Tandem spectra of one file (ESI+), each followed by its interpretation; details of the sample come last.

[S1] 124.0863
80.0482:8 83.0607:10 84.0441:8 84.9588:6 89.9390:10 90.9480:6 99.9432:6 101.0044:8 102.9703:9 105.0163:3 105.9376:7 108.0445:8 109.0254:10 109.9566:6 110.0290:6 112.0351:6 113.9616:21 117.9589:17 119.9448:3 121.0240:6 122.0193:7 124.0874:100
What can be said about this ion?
No confident formula. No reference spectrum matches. Retention time: 11.1 min.

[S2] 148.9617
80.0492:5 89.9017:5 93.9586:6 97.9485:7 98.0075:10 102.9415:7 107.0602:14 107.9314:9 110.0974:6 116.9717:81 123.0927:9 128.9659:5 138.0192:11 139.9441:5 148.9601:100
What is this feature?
No confident formula. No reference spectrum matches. Retention time: 12.2 min.

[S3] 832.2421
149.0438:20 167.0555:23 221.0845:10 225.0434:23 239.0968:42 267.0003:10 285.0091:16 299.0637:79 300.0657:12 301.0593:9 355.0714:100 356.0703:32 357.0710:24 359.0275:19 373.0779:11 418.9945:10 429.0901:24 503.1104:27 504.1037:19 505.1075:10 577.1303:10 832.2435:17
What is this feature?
Reads as siloxane background ion. Retention time: 9.5 min.

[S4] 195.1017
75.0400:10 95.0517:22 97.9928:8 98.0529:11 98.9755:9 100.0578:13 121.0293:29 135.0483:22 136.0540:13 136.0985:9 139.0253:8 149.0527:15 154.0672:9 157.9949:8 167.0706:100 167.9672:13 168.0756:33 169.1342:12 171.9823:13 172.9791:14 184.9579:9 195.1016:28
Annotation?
Ion formula C11H15O3+; adduct and structure open. Retention time: 4.1 min.

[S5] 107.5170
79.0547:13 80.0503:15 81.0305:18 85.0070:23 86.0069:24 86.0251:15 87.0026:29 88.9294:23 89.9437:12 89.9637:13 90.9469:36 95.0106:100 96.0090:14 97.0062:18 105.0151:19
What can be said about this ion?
No confident formula. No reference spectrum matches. Retention time: 10.7 min.

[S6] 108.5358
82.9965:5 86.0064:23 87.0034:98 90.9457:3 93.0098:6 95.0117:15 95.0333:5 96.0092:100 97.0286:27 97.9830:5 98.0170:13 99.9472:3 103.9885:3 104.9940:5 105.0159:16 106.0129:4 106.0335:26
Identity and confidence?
No confident formula. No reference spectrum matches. Retention time: 12.5 min.

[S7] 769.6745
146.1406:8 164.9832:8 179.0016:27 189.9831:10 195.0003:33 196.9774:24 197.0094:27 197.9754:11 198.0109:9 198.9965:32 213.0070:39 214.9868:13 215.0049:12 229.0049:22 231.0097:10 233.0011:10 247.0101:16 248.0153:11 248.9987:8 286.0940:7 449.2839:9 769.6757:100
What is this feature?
No confident formula. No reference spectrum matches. Retention time: 8.3 min.

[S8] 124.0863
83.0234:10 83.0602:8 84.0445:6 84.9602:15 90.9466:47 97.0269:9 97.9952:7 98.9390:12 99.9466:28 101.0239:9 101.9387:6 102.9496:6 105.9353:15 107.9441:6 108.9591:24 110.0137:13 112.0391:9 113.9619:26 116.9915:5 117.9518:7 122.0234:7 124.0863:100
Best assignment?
No confident formula. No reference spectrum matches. Retention time: 12.9 min.

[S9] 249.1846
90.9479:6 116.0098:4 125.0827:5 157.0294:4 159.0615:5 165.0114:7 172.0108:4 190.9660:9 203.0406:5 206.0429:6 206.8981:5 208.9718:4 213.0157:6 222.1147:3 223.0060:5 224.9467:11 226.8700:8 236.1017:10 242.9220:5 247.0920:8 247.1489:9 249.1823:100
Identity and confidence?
Best ion formula, uncertain: C14H26NaO2+. This ion alone may not settle the call. Retention time: 4.1 min.

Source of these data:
Mass spectrometer: maXis 4G
Study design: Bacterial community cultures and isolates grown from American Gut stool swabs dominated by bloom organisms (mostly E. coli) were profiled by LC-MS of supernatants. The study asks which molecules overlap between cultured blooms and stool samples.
Run type: blank
Study: AMG Bloom Attack
Tags: bacteria, cultures, bloom
